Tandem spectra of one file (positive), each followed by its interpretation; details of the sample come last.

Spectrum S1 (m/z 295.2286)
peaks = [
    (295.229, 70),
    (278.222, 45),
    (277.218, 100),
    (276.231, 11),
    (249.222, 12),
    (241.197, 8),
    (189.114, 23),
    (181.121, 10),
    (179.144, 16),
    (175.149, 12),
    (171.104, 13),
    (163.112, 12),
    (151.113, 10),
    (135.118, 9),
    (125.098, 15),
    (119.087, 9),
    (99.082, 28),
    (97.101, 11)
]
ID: Precursor loses CH2O2 to 249.222. Fragments with one fitting formula: 163.112 C11H15O+, 97.101 C7H13+. Elutes at 251 s.

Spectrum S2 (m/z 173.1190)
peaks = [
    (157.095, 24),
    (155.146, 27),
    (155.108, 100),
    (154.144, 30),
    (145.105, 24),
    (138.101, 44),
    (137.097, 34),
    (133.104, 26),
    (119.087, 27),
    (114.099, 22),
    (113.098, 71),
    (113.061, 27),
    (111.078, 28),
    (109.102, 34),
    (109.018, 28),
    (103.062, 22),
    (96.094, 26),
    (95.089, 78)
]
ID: Precursor loses H2O to 155.108, 2 H2O to 137.097, C2H4O2 to 113.098, CH2O2 + H2O to 109.102. Elutes at 216 s.

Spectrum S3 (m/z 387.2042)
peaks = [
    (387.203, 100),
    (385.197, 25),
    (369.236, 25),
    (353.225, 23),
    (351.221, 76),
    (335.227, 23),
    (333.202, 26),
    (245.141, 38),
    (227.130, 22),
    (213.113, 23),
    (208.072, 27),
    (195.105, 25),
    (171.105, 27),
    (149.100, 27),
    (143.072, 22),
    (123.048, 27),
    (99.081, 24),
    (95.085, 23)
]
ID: Fragments with one fitting formula: 95.085 C7H11+. Elutes at 234 s.

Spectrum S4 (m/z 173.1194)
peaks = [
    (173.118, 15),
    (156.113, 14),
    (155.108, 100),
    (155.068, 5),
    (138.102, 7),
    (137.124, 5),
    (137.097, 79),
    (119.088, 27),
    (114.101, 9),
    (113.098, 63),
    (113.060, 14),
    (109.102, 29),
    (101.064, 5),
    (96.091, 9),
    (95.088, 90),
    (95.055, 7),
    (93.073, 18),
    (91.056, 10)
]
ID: Precursor loses H2O to 155.108, 2 H2O to 137.097, C2H4O2 to 113.098, CH2O2 + H2O to 109.102. Elutes at 212 s.

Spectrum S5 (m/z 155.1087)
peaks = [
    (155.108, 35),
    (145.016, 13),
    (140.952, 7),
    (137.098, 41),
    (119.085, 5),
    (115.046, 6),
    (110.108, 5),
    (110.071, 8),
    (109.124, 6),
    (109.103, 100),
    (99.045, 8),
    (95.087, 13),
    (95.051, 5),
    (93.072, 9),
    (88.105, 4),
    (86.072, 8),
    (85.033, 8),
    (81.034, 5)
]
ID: Precursor loses H2O to 137.098, CH2O2 to 109.103, C2H4O2 to 95.087. Fragments with one fitting formula: 81.034 C5H5O+. Elutes at 258 s.

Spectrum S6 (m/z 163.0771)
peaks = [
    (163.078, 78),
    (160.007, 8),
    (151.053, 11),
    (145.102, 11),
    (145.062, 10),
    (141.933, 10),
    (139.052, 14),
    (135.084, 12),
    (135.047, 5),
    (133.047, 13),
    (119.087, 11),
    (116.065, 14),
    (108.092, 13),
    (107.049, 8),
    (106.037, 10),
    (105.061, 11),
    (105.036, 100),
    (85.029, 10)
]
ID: Precursor loses CO2 to 119.087, C6H6 to 85.029. Fragments with one fitting formula: 107.049 C7H7O+. Elutes at 219 s.

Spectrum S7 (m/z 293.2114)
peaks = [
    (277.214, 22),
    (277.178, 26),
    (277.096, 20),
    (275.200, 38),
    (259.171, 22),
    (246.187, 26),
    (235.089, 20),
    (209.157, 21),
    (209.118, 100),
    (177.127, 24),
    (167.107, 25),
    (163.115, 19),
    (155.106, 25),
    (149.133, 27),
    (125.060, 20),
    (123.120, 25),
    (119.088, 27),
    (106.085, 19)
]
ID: Best ion formula, uncertain: C18H29O3+. Elutes at 230 s.

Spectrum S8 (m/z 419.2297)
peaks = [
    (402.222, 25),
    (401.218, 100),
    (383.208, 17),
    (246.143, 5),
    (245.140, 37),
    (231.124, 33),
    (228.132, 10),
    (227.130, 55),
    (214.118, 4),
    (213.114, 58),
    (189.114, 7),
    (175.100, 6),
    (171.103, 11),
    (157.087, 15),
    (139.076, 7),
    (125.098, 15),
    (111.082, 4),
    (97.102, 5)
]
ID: Precursor loses H2O to 401.218, 2 H2O to 383.208. Candidate ion formulas, none certain: C21H31N4O5+ 0.28. Elutes at 248 s.

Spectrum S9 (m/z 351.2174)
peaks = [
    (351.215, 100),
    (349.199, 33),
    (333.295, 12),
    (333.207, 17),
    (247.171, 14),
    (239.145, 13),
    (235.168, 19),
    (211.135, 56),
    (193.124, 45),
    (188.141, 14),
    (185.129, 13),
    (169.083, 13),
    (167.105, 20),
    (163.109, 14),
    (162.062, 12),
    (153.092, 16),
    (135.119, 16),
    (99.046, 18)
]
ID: Best ion formula, uncertain: C20H31O5+. Elutes at 220 s.

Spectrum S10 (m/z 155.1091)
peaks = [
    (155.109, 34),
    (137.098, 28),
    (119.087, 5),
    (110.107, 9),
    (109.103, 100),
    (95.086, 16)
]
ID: Precursor loses H2O to 137.098, CH2O2 to 109.103, C2H4O2 to 95.086. Elutes at 257 s.

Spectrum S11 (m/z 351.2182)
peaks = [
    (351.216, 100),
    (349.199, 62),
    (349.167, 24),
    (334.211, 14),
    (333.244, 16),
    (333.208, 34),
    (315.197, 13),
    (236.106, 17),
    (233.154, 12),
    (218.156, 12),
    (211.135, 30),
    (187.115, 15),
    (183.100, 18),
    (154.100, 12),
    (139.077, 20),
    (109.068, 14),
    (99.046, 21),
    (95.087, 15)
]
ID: Best ion formula, uncertain: C20H31O5+. Elutes at 219 s.

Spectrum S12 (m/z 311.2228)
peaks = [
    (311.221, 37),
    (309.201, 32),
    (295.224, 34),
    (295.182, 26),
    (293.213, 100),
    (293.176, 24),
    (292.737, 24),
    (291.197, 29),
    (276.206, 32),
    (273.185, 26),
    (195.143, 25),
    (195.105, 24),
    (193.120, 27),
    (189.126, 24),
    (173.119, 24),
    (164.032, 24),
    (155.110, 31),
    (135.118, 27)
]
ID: The ion is C18H31O4+. A better scan would help confirm this. Some main peaks are unassigned, so the spectrum may be mixed. Elutes at 264 s.

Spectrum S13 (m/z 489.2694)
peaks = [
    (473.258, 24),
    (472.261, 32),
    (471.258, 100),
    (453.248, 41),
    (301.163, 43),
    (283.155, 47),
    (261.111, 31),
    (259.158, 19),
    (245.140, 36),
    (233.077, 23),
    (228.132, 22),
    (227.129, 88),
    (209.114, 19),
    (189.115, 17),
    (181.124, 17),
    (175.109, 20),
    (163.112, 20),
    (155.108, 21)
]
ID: Best ion formula, uncertain: C24H41O10+. A better scan would help confirm this. Elutes at 268 s.

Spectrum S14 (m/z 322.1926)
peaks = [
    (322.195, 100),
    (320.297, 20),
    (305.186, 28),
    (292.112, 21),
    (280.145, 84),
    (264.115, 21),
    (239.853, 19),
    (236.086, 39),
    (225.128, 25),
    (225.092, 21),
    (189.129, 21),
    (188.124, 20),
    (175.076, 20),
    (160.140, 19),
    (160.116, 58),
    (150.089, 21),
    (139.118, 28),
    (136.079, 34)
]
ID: Precursor loses C3H6 to 280.145, C6H10O5 to 160.140. Elutes at 256 s.

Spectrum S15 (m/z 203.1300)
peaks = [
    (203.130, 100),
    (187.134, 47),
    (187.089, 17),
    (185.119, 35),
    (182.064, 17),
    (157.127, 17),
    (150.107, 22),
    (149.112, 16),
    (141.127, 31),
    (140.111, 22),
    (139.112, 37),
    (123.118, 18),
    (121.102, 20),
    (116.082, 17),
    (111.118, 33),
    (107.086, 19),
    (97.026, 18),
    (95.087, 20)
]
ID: Precursor loses H2O to 185.119, CH2O2 + H2O to 139.112. Elutes at 213 s.

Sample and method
Species: Homo sapiens
MS platform: maXis
Preparation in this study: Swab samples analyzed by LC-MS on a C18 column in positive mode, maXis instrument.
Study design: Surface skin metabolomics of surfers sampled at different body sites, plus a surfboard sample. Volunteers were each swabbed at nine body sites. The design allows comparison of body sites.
Material: skin swab, foot
Method: C18 column, positive mode, maXis
Project: Surferbiome London
Accession: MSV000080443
